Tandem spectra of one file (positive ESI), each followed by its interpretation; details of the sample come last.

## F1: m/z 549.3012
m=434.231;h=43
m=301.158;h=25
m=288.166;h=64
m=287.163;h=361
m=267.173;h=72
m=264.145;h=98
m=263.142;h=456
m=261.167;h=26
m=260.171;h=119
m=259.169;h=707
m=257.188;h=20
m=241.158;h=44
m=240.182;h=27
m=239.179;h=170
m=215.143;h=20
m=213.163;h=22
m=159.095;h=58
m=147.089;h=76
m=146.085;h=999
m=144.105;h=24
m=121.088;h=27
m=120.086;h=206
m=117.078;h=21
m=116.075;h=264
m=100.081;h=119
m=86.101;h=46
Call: Candidate ion formulas, none certain: C29H45N2O6S+ (score 0.09, explains 86%). Eluted at 232 s.

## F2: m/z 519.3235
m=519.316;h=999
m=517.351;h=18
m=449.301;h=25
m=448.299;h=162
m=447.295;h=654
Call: Candidate ion formulas, none certain: C32H43N2O4+ (score 0.11, explains 85%). Eluted at 318 s.

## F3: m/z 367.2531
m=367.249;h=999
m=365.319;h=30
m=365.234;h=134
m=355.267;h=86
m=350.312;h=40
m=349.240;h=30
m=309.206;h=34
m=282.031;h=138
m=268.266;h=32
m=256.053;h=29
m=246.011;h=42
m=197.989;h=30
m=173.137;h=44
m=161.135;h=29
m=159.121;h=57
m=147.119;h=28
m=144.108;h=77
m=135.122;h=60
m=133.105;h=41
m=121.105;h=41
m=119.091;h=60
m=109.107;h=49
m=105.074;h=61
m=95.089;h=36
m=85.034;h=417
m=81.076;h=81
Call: Best ion formula, uncertain: C21H35O5+. This scan alone may not settle the call. Eluted at 363 s.

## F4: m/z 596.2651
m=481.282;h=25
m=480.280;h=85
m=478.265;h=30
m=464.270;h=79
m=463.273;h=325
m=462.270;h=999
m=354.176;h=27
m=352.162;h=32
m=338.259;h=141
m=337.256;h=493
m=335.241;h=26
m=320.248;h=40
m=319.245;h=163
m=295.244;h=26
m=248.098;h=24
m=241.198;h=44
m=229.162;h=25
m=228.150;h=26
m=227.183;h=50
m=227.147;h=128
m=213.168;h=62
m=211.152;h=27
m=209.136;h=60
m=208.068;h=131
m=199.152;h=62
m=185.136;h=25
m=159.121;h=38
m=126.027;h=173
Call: Tentatively 3-Sulfocholyltaurine, CC(CCC(=O)NCCS(=O)(=O)O)C1CCC2C3C(O)CC4CC(OS(=O)(=O)O)CCC4(C)C3CC(O)C12C or a related isomer (C26H45NO10S2, [M+H]+). Confidence 0.53. Eluted at 251 s.
Possible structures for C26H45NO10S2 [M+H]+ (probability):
3-Sulfocholyltaurine, CC(CCC(=O)NCCS(=O)(=O)O)C1CCC2C3C(O)CC4CC(OS(=O)(=O)O)CCC4(C)C3CC(O)C12C (0.40)
CC(CCC(=O)NCCS(=O)(=O)O)C1CCC2C3C(OS(=O)(=O)O)CC4CC(O)CCC4(C)C3CC(O)C12C (0.13)
CC(CCC(=O)NCCS(=O)(=O)O)C1CCC2C3C(OS(=O)(=O)O)C(O)C4CC(O)CCC4(C)C3CCC12C (0.06)
not listed (0.41)

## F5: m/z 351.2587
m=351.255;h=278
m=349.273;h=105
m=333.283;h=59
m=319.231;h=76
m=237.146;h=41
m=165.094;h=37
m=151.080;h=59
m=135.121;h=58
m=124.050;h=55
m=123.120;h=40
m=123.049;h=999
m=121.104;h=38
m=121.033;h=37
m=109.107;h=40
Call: Candidate ion formulas, none certain: C18H39O4S+ (score 0.16, explains 51%). Eluted at 434 s.

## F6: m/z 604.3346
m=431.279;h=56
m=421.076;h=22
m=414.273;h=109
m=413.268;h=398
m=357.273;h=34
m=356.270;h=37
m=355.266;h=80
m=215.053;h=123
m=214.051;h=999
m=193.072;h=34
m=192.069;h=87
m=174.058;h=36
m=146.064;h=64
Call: Best ion formula, uncertain: C34H47NNaO7+. Confidence 0.64. Eluted at 382 s.
Possible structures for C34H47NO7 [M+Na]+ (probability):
CC(CCC(=O)O)C1CCC2C3C(O)CC4CC(OC(=O)CC5C(=O)Nc6ccccc65)CCC4(C)C3CC(O)C12C (in silico) (0.23)
not listed (0.77)

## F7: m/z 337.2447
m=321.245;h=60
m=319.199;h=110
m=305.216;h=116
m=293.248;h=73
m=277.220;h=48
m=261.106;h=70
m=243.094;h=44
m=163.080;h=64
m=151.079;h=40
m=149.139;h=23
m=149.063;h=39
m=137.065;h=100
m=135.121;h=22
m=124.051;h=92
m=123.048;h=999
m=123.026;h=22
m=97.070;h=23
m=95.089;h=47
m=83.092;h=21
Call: Candidate ion formulas, none certain: C17H37O4S+ (score 0.15, explains 61%). Eluted at 419 s.

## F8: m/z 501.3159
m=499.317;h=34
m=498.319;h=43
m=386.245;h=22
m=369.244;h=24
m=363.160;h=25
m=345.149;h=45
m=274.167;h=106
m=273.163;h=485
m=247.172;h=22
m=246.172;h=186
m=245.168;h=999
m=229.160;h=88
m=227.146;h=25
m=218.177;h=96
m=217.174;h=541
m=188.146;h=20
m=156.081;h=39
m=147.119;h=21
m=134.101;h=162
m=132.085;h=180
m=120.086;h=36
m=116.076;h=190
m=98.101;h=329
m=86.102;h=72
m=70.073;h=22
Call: Candidate ion formulas, none certain: C29H45N2O3S+ (score 0.10, explains 72%). Eluted at 280 s.

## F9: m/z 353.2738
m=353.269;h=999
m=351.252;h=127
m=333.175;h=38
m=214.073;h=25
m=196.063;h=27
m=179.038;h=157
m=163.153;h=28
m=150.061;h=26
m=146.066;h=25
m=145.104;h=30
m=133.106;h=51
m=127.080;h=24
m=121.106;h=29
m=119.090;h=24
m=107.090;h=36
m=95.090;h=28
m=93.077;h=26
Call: Best ion formula, uncertain: C21H37O4+. This scan alone may not settle the call. Eluted at 387 s.

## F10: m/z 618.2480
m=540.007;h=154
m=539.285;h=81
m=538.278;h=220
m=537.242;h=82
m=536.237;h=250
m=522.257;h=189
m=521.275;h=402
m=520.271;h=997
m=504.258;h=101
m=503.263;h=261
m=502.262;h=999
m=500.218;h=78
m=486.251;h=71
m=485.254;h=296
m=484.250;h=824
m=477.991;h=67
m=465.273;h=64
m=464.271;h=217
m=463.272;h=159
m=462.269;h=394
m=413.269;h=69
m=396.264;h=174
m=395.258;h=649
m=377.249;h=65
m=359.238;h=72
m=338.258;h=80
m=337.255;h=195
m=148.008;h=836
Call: Mass differences fit H3PO4 to 520.271. Best ion formula, uncertain: C26H46NNaO10PS+. Eluted at 253 s.

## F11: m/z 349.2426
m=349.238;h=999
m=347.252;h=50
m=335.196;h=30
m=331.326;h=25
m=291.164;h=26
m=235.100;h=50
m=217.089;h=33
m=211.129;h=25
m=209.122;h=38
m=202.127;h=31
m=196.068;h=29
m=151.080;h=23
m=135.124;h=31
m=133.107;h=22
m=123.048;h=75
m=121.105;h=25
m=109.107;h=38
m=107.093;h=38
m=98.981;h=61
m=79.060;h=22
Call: Best ion formula, uncertain: C21H33O4+. This scan alone may not settle the call. Eluted at 417 s.

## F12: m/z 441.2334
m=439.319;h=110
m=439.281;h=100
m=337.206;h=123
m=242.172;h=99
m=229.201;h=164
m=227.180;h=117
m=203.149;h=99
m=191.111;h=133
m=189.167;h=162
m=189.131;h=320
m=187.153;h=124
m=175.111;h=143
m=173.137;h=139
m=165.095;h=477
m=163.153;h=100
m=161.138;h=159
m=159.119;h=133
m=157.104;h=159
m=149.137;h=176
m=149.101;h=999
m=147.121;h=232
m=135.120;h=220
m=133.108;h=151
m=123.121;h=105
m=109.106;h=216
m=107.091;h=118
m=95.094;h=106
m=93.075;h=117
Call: Candidate ion formulas, none certain: C23H37O6S+ (score 0.18, explains 77%); C24H33N4O2S+ (score 0.10, explains 81%). Eluted at 424 s.

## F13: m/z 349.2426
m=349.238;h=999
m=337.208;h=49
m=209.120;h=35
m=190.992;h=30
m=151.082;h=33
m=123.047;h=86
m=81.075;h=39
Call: Best ion formula, uncertain: C21H33O4+. This scan alone may not settle the call. Eluted at 422 s.

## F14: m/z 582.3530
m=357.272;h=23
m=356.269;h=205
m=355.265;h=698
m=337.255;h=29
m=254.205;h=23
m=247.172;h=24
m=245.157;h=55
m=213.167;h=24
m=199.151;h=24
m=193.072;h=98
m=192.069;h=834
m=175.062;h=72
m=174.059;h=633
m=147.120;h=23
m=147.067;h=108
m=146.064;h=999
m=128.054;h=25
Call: Best ion formula, uncertain: C30H50N3O6S+. The selected precursor is its M+2 isotope peak. Confidence 0.54. Eluted at 381 s.

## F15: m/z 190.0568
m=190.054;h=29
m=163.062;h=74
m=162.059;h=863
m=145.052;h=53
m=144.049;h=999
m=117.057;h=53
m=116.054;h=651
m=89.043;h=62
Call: Ion C7H12NO3S+, likely [M+H]+ of C7H11NO3S; structure open. Class: Carboxylic acids and derivatives. Confidence 0.89. Eluted at 227 s.

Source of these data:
Sample origin: Mus musculus
Instrument: impact
Infection phase: post
Material: feces
Health: Chagas disease (infected)
Extract: 50% methanol
Treatment: Trypanosoma cruzi infection (CL+Luc)
Time: day 17 post-infection
Latitude and longitude as deposited: 32.84 N, 117.26 W
Method: LC-MS C18 positive ESI, maXis Impact
